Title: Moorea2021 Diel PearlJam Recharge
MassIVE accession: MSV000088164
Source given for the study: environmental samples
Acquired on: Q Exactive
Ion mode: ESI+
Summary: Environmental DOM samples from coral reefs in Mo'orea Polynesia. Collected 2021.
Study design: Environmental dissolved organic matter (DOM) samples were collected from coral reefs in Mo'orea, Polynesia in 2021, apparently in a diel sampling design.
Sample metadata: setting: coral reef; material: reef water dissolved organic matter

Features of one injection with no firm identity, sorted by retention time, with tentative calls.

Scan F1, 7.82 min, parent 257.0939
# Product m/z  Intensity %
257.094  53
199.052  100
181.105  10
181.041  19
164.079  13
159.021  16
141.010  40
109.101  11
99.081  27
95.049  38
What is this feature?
Best ion formula, uncertain: C14H18KO2+. This ion alone may not settle the call. (p = 0.58)

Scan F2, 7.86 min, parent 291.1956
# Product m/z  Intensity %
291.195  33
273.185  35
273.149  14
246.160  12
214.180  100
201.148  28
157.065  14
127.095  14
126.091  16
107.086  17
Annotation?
C18H27O3+; most likely C18H26O3 as [M+H]+. No structure assigned.

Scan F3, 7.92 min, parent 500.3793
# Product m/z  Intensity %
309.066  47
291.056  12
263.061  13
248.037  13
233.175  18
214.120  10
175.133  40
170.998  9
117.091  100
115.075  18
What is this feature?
[M+NH4]+ of C24H50O9; probably PPG (8), CC(O)COC(C)COC(C)COC(C)COC(C)COC(C)COC(C)COC(C)CO or a near isomer. (p = 0.81).
Candidates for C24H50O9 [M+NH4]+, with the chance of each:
- PPG (8), CC(O)COC(C)COC(C)COC(C)COC(C)COC(C)COC(C)COC(C)CO, p=39%
- other, p=61%
